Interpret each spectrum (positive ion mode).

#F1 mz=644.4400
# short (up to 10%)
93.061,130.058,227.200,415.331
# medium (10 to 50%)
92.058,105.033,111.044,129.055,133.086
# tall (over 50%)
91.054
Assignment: Best ion formula, uncertain: C38H60NO7+. What was isolated is the M+2 isotope of that ion. (p = 0.60). Elutes at 45.5 min.

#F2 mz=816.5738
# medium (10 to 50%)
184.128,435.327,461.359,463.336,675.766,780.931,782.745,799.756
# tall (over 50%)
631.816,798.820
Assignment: The ion is C44H83NO10P+. A better scan would help confirm this. Some main peaks are unassigned, so the spectrum may be mixed. Elutes at 45.7 min.

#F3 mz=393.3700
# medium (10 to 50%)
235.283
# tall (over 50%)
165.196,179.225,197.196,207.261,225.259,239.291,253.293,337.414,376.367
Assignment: Best ion formula, uncertain: C26H49O2+. A better scan would help confirm this. Some main peaks are unassigned, so the spectrum may be mixed. Elutes at 45.7 min.

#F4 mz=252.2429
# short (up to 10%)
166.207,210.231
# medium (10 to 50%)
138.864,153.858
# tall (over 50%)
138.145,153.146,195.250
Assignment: The ion is C15H30N3+. A better scan would help confirm this. Some main peaks are unassigned, so the spectrum may be mixed. Elutes at 45.7 min.

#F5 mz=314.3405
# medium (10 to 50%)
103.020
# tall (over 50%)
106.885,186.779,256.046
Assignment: Best ion formula, uncertain: C20H44NO+. A better scan would help confirm this. Elutes at 45.8 min.

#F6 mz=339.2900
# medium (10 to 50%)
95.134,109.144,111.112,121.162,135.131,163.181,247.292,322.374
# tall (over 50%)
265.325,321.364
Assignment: The ion is C21H39O3+. A better scan would help confirm this. Some main peaks are unassigned, so the spectrum may be mixed. Elutes at 45.8 min.

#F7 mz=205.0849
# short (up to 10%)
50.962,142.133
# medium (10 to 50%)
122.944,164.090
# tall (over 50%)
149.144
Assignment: Best ion formula, uncertain: C12H13O3+. A better scan would help confirm this. Some main peaks are unassigned, so the spectrum may be mixed. Elutes at 45.9 min.

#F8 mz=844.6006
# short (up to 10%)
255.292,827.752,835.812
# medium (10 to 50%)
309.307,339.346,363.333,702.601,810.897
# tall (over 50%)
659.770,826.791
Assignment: Best ion formula, uncertain: C46H87NO10P+. A better scan would help confirm this. Some main peaks are unassigned, so the spectrum may be mixed. Elutes at 45.9 min.

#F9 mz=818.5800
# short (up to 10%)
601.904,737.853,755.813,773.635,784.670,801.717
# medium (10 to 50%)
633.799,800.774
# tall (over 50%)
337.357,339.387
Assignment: Best ion formula, uncertain: C44H83NO10P+. What was isolated is the M+2 isotope of that ion. Elutes at 45.9 min.

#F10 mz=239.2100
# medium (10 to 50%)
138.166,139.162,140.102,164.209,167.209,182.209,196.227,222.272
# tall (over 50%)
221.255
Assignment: The ion is C14H27N2O+. A better scan would help confirm this. Some main peaks are unassigned, so the spectrum may be mixed. Elutes at 46.0 min.

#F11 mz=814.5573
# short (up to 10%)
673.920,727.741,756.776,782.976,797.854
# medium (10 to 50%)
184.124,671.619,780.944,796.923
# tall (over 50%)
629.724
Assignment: Best ion formula, uncertain: C44H81NO10P+. A better scan would help confirm this. Some main peaks are unassigned, so the spectrum may be mixed. Elutes at 46.2 min.

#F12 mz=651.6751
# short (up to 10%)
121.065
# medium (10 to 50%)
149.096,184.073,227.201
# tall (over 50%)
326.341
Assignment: The ion at 326.341 would be the monomer if this is a proton-bound dimer. Tentative formulas, best first: C42H87N2O2+ 0.34. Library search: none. Elutes at 46.3 min.

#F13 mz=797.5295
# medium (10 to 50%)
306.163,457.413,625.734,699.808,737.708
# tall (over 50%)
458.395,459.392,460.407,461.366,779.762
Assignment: Best ion formula, uncertain: C42H79NaO10P+. Another ion of the same compound would help confirm this. Elutes at 46.4 min.

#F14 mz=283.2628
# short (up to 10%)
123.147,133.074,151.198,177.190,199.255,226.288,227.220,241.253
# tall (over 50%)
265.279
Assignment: Best ion formula, uncertain: C18H35O2+. Some main peaks are unassigned, so the spectrum may be mixed. Elutes at 46.4 min.

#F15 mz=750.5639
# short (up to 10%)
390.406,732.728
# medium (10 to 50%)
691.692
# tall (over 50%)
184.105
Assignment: Best ion formula, uncertain: C40H81NO9P+. A better scan would help confirm this. Some main peaks are unassigned, so the spectrum may be mixed. Elutes at 46.4 min.

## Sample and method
Organism or sample type: Homo sapiens
Mass spectrometer: LTQ Orbitrap Velos
Time: 0 h
Method: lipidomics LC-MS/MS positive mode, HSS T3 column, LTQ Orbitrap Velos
Treatment: mock infection
Material: primary human airway epithelial cells
Study: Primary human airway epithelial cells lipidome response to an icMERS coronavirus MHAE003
